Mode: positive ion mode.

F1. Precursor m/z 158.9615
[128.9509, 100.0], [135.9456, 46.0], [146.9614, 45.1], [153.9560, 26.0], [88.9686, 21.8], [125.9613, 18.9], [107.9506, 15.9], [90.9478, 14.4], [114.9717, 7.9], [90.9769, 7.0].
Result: Likely inorganic or metal-containing ion. Confidence 0.80. tR 329 s.

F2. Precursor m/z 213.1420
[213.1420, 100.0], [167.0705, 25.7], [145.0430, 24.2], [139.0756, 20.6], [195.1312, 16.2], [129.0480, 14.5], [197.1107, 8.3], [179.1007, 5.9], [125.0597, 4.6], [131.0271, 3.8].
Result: Precursor loses H2O to 195.1312. No confident formula. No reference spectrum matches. tR 332 s.

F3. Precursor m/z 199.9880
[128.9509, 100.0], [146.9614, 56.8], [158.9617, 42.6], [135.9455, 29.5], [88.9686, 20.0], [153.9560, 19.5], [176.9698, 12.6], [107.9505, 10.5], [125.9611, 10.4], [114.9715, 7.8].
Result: Likely inorganic or metal-containing ion. Confidence 0.80. tR 332 s.

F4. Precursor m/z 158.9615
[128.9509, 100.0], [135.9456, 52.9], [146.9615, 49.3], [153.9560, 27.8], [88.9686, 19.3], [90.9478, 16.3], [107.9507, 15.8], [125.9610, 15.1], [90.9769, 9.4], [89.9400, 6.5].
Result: Likely inorganic or metal-containing ion. Confidence 0.80. tR 334 s.

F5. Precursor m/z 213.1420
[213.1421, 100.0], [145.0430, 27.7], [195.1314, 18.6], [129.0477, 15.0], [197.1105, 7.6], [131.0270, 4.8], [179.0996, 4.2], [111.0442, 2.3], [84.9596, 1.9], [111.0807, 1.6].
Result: Precursor loses H2O to 195.1314. No confident formula. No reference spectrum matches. tR 337 s.

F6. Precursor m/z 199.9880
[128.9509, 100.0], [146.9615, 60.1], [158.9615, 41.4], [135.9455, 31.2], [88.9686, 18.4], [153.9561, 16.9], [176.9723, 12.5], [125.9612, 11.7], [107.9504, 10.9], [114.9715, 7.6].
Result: Likely inorganic or metal-containing ion. Confidence 0.80. tR 338 s.

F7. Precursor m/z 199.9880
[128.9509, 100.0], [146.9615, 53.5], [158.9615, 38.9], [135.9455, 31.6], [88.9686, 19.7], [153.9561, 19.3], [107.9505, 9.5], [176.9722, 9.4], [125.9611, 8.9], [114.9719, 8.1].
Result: Likely inorganic or metal-containing ion. Confidence 0.80. tR 344 s.

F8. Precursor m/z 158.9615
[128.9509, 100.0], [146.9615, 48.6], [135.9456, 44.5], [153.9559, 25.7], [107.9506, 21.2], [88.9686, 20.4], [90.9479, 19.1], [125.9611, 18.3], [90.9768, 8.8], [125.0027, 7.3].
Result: Likely inorganic or metal-containing ion. Confidence 0.80. tR 346 s.

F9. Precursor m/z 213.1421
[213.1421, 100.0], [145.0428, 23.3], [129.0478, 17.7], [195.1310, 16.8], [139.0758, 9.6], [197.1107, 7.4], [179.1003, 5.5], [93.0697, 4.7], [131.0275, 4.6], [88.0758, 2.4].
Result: Precursor loses H2O to 195.1310. By mass alone: 93.0697 C7H9+. No confident formula. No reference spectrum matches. tR 349 s.

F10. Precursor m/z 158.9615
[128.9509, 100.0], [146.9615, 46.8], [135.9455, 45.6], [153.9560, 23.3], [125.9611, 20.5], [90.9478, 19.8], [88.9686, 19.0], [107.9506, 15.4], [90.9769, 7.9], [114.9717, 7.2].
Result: Likely inorganic or metal-containing ion. Confidence 0.80. tR 352 s.

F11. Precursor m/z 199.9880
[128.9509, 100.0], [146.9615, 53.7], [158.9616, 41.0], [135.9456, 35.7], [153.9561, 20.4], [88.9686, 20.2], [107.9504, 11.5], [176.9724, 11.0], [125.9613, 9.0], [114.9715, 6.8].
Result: Likely inorganic or metal-containing ion. Confidence 0.80. tR 352 s.

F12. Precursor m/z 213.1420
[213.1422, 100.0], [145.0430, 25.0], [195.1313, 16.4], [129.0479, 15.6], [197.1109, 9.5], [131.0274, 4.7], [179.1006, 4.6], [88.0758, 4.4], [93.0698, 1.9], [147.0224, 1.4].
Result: Precursor loses H2O to 195.1313. By mass alone: 93.0698 C7H9+. No confident formula. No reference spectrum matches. tR 354 s.

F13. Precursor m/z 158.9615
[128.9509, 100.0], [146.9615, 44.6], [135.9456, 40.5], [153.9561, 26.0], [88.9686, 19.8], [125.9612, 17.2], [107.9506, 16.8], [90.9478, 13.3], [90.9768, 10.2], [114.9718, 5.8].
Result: Likely inorganic or metal-containing ion. Confidence 0.80. tR 357 s.

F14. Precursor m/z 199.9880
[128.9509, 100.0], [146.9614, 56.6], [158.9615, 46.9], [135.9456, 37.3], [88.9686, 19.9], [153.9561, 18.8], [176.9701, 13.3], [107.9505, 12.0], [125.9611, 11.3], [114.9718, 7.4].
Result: Likely inorganic or metal-containing ion. Confidence 0.80. tR 360 s.

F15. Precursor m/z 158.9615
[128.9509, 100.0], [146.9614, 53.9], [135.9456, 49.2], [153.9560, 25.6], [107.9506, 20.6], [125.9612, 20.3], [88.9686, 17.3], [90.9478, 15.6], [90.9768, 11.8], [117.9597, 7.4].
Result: Likely inorganic or metal-containing ion. Confidence 0.80. tR 370 s.

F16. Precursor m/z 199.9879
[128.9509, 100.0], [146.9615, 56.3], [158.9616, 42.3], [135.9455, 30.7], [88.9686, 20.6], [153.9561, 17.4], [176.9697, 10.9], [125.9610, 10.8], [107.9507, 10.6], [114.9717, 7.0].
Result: Likely inorganic or metal-containing ion. Confidence 0.80. tR 371 s.

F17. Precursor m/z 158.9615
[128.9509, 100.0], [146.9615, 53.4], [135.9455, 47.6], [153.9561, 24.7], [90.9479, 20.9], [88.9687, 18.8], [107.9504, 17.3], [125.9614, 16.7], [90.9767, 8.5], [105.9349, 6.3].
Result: Likely inorganic or metal-containing ion. Confidence 0.80. tR 376 s.

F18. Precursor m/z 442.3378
[117.0913, 100.0] (C6H13O2+), [175.1329, 46.3] (C9H19O3+), [425.3111, 23.0] (C21H45O8+ loss of NH3), [233.1754, 9.4] (C12H25O4+), [115.0756, 8.3] (C6H11O2+), [99.0806, 7.0] (C6H11O+), [251.1852, 5.6] (C12H27O5+), [149.9316, 3.7], [281.2789, 3.6], [78.0760, 3.4].
Result: Likely PPG (7), CC(O)COC(C)COC(C)COC(C)COC(C)COC(C)COC(C)CO (C21H44O8, [M+NH4]+). Likely class: Organooxygen compounds. Confidence 0.76. tR 424 s.
Ranked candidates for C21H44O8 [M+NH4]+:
  PPG (7), CC(O)COC(C)COC(C)COC(C)COC(C)COC(C)COC(C)CO (0.76)
  CC(O)COCC(C)OCC(C)OCC(C)OCC(C)OCC(C)OCC(C)O (0.04)
  none of these (0.20)

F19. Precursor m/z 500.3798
[117.0911, 100.0] (C6H13O2+), [175.1326, 55.3] (C9H19O3+), [233.1754, 18.6] (C12H25O4+), [115.0755, 8.6] (C6H11O2+), [172.2162, 5.1].
Result: Likely PPG (8), CC(O)COC(C)COC(C)COC(C)COC(C)COC(C)COC(C)COC(C)CO (C24H50O9, [M+NH4]+). Likely class: Organooxygen compounds. Confidence 0.79. tR 459 s.
Ranked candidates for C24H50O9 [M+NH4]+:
  PPG (8), CC(O)COC(C)COC(C)COC(C)COC(C)COC(C)COC(C)COC(C)CO (0.79)
  none of these (0.21)

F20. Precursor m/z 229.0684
[212.0657, 100.0] (C14H12S+•), [229.0685, 70.3] (C14H13OS+ (precursor)), [176.1515, 16.4], [95.0857, 13.0], [109.1014, 10.7], [96.0889, 9.7], [110.1047, 8.1], [194.1625, 7.7], [81.0701, 6.6] (C6H9+), [83.0859, 5.9].
Result: Best ion formula, uncertain: C14H13OS+. Confidence 0.65. tR 488 s.

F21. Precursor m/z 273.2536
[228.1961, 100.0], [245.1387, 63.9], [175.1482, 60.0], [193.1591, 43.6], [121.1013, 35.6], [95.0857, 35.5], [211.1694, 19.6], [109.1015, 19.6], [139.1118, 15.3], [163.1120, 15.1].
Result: Precursor loses C2H7N to 228.1961. By mass alone: 109.1015 C8H13+, 95.0857 C7H11+. No confident formula. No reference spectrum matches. tR 489 s.

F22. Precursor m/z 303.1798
[240.1961, 100.0], [115.0392, 79.0] (C5H7O3+), [153.1274, 77.9] (C10H17O+), [87.0443, 57.4] (C4H7O2+), [135.1170, 40.0] (C10H15+), [171.1382, 28.3] (C10H19O2+), [97.0650, 11.3] (C6H9O+), [95.0856, 11.2] (C7H11+), [93.0701, 9.9] (C7H9+), [194.1893, 9.2].
Result: Likely formula C15H26O6 ([M+H]+, ion C15H27O6+). Confidence 0.76. tR 490 s.

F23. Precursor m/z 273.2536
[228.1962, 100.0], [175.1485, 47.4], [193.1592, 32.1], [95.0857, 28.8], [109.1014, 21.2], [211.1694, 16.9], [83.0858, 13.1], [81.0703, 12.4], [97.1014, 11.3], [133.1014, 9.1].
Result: Precursor loses C2H7N to 228.1962. By mass alone: 109.1014 C8H13+, 97.1014 C7H13+, 95.0857 C7H11+, 83.0858 C6H11+. Tentative formulas, best first: C15H33N2O2+ (69% of fragment height). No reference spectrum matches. tR 494 s.

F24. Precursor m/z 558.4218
[117.0912, 100.0] (C6H13O2+), [175.1328, 41.1] (C9H19O3+), [233.1751, 11.2] (C12H25O4+), [115.0755, 10.3] (C6H11O2+), [541.3947, 4.1] (C27H57O10+ loss of NH3).
Result: Tentatively PPG (9), CC(O)COC(C)COC(C)COC(C)COC(C)COC(C)COC(C)COC(C)COC(C)CO (C27H56O10, [M+NH4]+). Likely class: Organooxygen compounds. Confidence 0.67. tR 505 s.
Ranked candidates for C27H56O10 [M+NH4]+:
  PPG (9), CC(O)COC(C)COC(C)COC(C)COC(C)COC(C)COC(C)COC(C)COC(C)CO (0.67)
  none of these (0.33)

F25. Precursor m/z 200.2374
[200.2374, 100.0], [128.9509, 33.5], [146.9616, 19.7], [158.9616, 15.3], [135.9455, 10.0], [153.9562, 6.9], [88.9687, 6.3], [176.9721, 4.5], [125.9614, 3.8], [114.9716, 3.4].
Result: Best ion formula, uncertain: C13H30N+. This spectrum alone may not be enough to confirm it. tR 539 s.

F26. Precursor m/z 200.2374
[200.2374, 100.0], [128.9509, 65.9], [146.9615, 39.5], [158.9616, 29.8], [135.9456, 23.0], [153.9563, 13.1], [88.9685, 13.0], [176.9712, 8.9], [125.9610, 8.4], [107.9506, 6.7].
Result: The ion is C13H30N+. A better scan would help confirm this. Much of the strong signal is not assigned to this ion. tR 545 s.

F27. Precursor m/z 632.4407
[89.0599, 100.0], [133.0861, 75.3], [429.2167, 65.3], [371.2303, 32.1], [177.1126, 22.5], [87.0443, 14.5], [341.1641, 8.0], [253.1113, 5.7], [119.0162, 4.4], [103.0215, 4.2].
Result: By mass alone: 133.0861 C6H13O3+, 89.0599 C4H9O2+, 87.0443 C4H7O2+. No confident formula. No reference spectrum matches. tR 559 s.

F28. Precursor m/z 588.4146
[89.0600, 100.0] (C4H9O2+), [133.0861, 75.0] (C6H13O3+), [385.1897, 62.0], [327.2014, 46.1] (C14H31O8+), [177.1124, 28.0] (C8H17O4+), [571.3870, 8.9] (C28H59O9S+ loss of NH3), [297.1363, 5.9], [307.8445, 5.4], [87.0443, 5.3] (C4H7O2+), [221.1367, 5.1] (C14H21S+).
Result: Best ion formula, uncertain: C28H62NO9S+. Confidence 0.64. tR 570 s.

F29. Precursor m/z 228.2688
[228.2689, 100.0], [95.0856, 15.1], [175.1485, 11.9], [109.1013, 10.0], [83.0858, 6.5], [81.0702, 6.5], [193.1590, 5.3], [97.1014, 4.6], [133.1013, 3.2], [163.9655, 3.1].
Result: Best ion formula, uncertain: C15H34N+. tR 571 s.

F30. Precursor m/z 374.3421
[374.3425, 100.0] (C25H44NO+ (precursor)), [91.0544, 31.1] (C7H7+), [282.2791, 23.6] (C18H36NO+ loss of C7H8).
Result: Likely formula C25H43NO ([M+H]+, ion C25H44NO+). Confidence 0.82. tR 583 s.
Ranked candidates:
  n-benzyloctadecanamide, CCCCCCCCCCCCCCCCCC(=O)NCc1ccccc1 as [M+H]+ (0.40)
  4-benzyl-4-tetradecylmorpholin-4-ium, CCCCCCCCCCCCCC[N+]1(Cc2ccccc2)CCOCC1 as [M]+ (0.11)
  benzyl-hexadecanoyl-dimethylazanium, CCCCCCCCCCCCCCCC(=O)[N+](C)(C)Cc1ccccc1 as [M]+ (0.10)
  none of these (0.39)

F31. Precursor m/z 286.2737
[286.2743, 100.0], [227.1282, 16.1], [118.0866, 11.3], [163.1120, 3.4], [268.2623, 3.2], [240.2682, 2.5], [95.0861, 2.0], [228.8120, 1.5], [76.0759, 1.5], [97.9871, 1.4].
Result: The ion is C17H36NO2+. tR 587 s.

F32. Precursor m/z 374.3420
[374.3425, 100.0] (C25H44NO+ (precursor)), [255.2320, 36.6], [91.0544, 31.5] (C7H7+), [282.2789, 23.2] (C18H36NO+ loss of C7H8).
Result: The ion is C25H44NO+. Confidence 0.98. tR 589 s.
Ranked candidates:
  benzyl-hexadecanoyl-dimethylazanium, CCCCCCCCCCCCCCCC(=O)[N+](C)(C)Cc1ccccc1 as [M]+ (0.17)
  n-benzyloctadecanamide, CCCCCCCCCCCCCCCCCC(=O)NCc1ccccc1 as [M+H]+ (0.05)
  CC(=O)CCCCCCCCCCCCCC[N+](C)(C)Cc1ccccc1 as [M]+ (in silico) (0.03)
  none of these (0.75)

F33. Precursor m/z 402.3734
[402.3736, 100.0] (C27H48NO+ (precursor)), [91.0544, 34.0] (C7H7+), [310.3101, 23.5] (C20H40NO+ loss of C7H8).
Result: Likely formula C27H47NO ([M+H]+, ion C27H48NO+). Confidence 0.72. tR 603 s.
Ranked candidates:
  N-benzylicosanamide, CCCCCCCCCCCCCCCCCCCC(=O)NCc1ccccc1 as [M+H]+ (0.11)
  4-benzyl-4-hexadecylmorpholin-4-ium, CCCCCCCCCCCCCCCC[N+]1(Cc2ccccc2)CCOCC1 as [M]+ (0.04)
  benzyl-[(12R)-12-hydroxyoctadec-9-enyl]-dimethylazanium, CCCCCCC(O)CC=CCCCCCCCC[N+](C)(C)Cc1ccccc1 as [M]+ (0.04)
  benzyl-dimethyl-octadecanoylazanium, CCCCCCCCCCCCCCCCCC(=O)[N+](C)(C)Cc1ccccc1 as [M]+ (0.04)
  none of these (0.77)

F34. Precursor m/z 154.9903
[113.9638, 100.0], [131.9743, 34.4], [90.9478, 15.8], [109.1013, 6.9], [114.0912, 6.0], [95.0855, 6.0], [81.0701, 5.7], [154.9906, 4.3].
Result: Reads as iron adduct ion (FeC4H7N2O+). Confidence 0.92. tR 608 s.

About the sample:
Instrument: Q-Exactive
Run type: blank
Method: Q-Exactive LC-MS/MS
Title: DOM Scripps Pier - 02162016
MassIVE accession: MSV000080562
